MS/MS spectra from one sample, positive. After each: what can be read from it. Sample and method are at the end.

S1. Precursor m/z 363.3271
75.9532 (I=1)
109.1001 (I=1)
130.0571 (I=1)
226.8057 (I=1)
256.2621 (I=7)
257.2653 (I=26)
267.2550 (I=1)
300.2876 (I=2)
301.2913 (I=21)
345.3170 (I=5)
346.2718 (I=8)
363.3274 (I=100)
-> Tentative composition C20H44NO4+. The selected precursor is its M+1 isotope peak. tR 69 s. CE 27.

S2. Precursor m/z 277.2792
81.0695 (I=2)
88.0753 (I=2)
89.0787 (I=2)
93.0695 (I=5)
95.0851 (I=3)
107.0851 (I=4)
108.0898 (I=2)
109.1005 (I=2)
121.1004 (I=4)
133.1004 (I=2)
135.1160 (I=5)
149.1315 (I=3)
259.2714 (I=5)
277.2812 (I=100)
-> No confident match or formula. The spectrum may be mixed. tR 70 s. CE 27.

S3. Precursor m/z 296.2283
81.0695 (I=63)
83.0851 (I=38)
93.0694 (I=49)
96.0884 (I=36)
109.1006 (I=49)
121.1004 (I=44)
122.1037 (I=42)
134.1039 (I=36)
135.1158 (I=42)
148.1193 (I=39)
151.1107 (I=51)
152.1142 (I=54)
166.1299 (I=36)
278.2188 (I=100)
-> Composition C18H31O3+; not identified further. The selected precursor is its M+1 isotope peak. The spectrum may be mixed. tR 70 s. CE 27.

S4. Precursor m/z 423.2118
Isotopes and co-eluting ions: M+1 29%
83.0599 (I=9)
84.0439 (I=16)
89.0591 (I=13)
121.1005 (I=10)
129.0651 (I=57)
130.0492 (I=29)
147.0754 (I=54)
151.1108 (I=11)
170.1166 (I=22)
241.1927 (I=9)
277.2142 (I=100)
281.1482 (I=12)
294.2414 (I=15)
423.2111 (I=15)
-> Ranked ion formulas (unconfirmed): C21H31N2O7+, score 0.23. Fragments with one fitting formula: 130.0492 C5H8NO3+, 121.1005 C9H13+, 89.0591 C4H9O2+, 84.0439 C4H6NO+, 83.0599 C4H7N2+. Often a marker: 84.0439 (glutamate or glutamine fragment); isomers are possible. tR 74 s. CE 27.

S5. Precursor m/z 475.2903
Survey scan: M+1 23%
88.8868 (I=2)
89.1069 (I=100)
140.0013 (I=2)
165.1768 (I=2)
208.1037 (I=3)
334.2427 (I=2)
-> Tentative composition C22H44NaO9+. This ion alone may not settle the call. Some main peaks are unassigned, so the spectrum may be mixed. tR 78 s. CE 27.

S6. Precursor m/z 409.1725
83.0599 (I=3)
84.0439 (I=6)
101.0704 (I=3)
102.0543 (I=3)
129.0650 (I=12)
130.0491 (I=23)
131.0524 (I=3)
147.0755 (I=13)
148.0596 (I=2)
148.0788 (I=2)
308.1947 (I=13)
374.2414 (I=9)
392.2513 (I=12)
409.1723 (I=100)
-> Tentative composition C21H26N2NaO5+. This ion alone may not settle the call. The spectrum may be mixed. tR 78 s. CE 27.
Peak assignments: 409.1723 = C21H26N2NaO5+ precursor; 148.0596 = C5H10NO4+; 147.0755 = C5H11N2O3+; 130.0491 = C5H8NO3+; 129.0650 = C5H9N2O2+; 102.0543 = C4H8NO2+; 101.0704 = C4H9N2O+; 84.0439 = C4H6NO+; 83.0599 = C4H7N2+

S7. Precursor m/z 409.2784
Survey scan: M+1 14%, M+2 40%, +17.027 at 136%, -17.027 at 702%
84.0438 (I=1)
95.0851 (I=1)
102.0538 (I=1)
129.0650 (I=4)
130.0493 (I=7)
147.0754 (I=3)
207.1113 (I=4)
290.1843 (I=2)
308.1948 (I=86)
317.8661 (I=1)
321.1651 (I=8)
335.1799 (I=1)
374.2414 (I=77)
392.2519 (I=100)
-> Tentative composition C21H37N4O4+. tR 87 s. CE 27.
Chance of each structure for C21H33N3O4 [M+NH4]+: 17% CC(C)(C)C(=O)Nc1cc(NC(=O)C(C)(C)C)c(O)c(NC(=O)C(C)(C)C)c1 (in silico); 83% none of these
Peak assignments: 392.2519 = C21H34N3O4+ (loss of NH3); 374.2414 = C21H32N3O3+ (loss of H2O + NH3); 308.1948 = C16H26N3O3+ (loss of C5H11NO); 130.0493 = C5H8NO3+; 129.0650 = C5H9N2O2+

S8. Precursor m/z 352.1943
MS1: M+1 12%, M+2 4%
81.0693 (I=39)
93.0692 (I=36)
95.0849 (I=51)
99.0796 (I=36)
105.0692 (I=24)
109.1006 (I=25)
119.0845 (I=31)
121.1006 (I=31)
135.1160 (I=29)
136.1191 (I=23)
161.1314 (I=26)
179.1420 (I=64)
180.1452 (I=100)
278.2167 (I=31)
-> Fragments with one fitting formula: 161.1314 C12H17+, 135.1160 C10H15+, 121.1006 C9H13+, 119.0845 C9H11+, 109.1006 C8H13+, 105.0692 C8H9+, 95.0849 C7H11+, 93.0692 C7H9+, 81.0693 C6H9+. tR 88 s. CE 27.

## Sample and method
Organism: Helicoverpa armigera
MS platform: Thermo Fusion Tribrid Orbitrap
Material: whole larvae
Time: early response (0.5-6 h)
Medium: artificial diet
Treatment: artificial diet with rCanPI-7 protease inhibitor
Method: positive mode
Sample: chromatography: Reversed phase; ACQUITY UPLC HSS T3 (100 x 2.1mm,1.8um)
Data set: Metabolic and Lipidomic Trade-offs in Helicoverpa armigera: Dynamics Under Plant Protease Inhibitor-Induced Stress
